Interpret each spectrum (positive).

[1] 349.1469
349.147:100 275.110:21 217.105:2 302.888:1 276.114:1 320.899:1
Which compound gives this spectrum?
Neutral losses: C5H8O4 to 217.105. Tentative formulas, best first: C13H26NaO9+ (68% of fragment height); C19H25O4S+ (68% of fragment height). Retention 57 s.

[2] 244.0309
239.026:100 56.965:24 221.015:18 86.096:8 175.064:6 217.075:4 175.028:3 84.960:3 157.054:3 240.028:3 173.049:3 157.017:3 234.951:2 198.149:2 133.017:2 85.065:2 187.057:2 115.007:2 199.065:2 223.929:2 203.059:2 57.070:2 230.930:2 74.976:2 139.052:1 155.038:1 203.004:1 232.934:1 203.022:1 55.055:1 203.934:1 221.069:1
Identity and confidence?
Reads as calcium adduct ion (CaC8H14NO3S+). Confidence 0.66. Retention 50 s.

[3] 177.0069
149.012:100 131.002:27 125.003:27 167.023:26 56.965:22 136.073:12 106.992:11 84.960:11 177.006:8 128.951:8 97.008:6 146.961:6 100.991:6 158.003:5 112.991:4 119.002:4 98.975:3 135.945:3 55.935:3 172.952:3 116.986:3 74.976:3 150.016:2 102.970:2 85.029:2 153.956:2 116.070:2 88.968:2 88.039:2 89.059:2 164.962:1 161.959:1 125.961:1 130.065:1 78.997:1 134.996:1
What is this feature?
Reads as calcium adduct ion (CaC5H8NO2Na+). Confidence 0.93. Retention 57 s.

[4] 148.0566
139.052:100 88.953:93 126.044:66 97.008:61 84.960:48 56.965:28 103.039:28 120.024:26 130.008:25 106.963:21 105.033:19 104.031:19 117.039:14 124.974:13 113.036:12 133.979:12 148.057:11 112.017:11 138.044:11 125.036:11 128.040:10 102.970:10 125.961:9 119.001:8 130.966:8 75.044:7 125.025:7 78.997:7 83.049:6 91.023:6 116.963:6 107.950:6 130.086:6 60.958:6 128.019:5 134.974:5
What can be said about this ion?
Low-mass fragments fit 75.044 C3H7O2+. Retention 46 s.

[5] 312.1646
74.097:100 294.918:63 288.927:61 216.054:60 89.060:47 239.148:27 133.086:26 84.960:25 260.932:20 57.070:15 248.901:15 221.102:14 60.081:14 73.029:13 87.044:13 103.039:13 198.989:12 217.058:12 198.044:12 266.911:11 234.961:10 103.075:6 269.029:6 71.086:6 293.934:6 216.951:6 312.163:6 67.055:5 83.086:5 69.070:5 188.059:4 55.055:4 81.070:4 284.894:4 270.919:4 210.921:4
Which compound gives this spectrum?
Neutral losses: C3H9NO2 to 221.102. Low-mass fragments fit 103.075 C5H11O2+, 103.039 C4H7O3+, 89.060 C4H9O2+, 87.044 C4H7O2+, 74.097 C4H12N+, 73.029 C3H5O2+, 71.086 C5H11+, 67.055 C5H7+, 60.081 C3H10N+, 57.070 C4H9+. Retention 53 s.

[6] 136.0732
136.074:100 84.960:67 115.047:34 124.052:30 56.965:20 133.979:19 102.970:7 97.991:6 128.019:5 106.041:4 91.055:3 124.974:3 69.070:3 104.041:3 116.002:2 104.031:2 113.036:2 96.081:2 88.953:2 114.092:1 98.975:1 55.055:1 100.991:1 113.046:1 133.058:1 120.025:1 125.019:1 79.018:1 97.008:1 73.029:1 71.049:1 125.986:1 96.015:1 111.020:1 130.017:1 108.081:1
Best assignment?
Ion formula C6H11NNaO+; adduct and structure open. Another ion of the same compound would help confirm this. Some main peaks are unassigned, so the spectrum may be mixed. Retention 54 s.

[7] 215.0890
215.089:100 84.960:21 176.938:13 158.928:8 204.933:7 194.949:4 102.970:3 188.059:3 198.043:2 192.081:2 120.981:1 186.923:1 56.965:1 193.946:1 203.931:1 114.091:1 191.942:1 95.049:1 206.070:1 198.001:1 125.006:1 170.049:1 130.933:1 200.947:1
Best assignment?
Reads as inorganic or metal-containing ion. Confidence 0.80. Retention 57 s.

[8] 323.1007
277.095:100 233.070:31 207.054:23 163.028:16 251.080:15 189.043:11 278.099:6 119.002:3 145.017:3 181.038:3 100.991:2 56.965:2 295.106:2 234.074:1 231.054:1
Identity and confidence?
Reads as metal adduct ion. Confidence 0.51. Retention 46 s.

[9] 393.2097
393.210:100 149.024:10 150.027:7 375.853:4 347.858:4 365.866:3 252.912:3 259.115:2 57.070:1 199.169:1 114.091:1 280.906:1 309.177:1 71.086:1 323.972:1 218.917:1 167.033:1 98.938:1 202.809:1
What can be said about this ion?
Tentative composition C16H34NaO9+. Another ion of the same compound would help confirm this. Retention 54 s.

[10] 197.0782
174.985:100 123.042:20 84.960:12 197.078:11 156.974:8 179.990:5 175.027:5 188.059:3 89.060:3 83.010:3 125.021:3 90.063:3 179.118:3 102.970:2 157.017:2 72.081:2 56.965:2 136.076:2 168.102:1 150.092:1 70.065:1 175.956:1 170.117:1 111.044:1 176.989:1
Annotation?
Tentative composition C8H14NaO4+. The call may need more than this one scan. Some main peaks are unassigned, so the spectrum may be mixed. Retention 58 s.

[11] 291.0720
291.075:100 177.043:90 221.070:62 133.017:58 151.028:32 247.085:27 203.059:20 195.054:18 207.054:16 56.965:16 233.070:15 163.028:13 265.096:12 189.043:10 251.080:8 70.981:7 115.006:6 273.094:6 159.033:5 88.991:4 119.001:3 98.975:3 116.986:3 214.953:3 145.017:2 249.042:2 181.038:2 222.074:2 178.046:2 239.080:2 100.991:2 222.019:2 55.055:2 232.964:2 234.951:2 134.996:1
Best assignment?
Reads as calcium adduct ion (CaC8H20O7Na+). Confidence 0.58. Retention 48 s.

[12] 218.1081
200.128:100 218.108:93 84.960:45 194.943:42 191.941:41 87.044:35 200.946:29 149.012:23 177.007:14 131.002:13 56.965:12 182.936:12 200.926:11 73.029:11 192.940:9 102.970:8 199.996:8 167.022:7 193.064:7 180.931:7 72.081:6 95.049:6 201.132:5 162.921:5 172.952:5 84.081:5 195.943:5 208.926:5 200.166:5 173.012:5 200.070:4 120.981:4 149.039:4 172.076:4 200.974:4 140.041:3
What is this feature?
Not annotated. Retention 59 s.

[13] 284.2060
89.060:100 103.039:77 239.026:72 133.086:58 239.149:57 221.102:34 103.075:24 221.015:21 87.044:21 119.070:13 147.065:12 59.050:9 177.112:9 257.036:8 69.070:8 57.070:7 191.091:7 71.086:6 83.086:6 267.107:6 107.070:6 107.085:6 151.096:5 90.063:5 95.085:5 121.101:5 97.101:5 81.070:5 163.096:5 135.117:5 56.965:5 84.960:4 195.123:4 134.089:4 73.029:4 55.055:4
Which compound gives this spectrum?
Ion C12H30NO6+, likely [M+NH4]+ of C12H26O6; structure open. Confidence 0.72. Retention 59 s.
Peaks: m/z 57.070 C4H9+; m/z 59.050 C3H7O+; m/z 69.070 C5H9+; m/z 71.086 C5H11+; m/z 81.070 C6H9+; m/z 83.086 C6H11+; m/z 87.044 C4H7O2+; m/z 89.060 C4H9O2+; m/z 95.085 C7H11+; m/z 97.101 C7H13+; m/z 103.039 C4H7O3+; m/z 103.075 C5H11O2+; m/z 107.070 C4H11O3+; m/z 107.085 C8H11+; m/z 119.070 C5H11O3+; m/z 121.101 C9H13+; m/z 135.117 C10H15+; m/z 147.065 C6H11O4+; m/z 151.096 C6H15O4+; m/z 195.123 C8H19O5+ (loss of C4H11NO); m/z 239.149 C10H23O6+ (loss of C2H7N)

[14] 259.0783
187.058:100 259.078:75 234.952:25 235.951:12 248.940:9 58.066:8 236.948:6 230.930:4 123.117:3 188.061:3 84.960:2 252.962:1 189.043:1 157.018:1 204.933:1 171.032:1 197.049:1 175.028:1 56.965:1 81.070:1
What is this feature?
Low-mass fragments fit 58.066 C3H8N+. Tentative formulas, best first: C15H15O2S+ (29% of fragment height). Retention 58 s.

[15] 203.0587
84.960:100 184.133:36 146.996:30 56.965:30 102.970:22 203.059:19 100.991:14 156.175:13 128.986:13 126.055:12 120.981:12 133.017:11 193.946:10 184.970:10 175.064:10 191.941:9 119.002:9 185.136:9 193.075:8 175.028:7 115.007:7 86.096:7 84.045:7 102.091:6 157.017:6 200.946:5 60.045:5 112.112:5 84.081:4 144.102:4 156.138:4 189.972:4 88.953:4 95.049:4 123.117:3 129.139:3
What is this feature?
Reads as calcium adduct ion (CaC7H15O4+). Confidence 0.57. Retention 56 s.

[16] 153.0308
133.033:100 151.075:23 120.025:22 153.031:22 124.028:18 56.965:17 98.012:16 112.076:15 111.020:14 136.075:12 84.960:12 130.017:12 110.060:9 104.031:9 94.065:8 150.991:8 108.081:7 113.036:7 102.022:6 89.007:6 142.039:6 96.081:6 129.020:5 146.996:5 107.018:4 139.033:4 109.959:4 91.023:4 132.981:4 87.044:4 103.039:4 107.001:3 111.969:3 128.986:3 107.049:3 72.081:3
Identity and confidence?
Neutral losses: C2H2O to 111.020. Retention 56 s.

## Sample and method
Source: Homo sapiens
Instrument: Q Exactive
Study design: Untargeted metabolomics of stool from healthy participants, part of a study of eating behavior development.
Method: C18 RP-UHPLC, Q Exactive, positive mode
Material: stool
Extract: ethanol-water (9:1)
Clinical group: healthy
Data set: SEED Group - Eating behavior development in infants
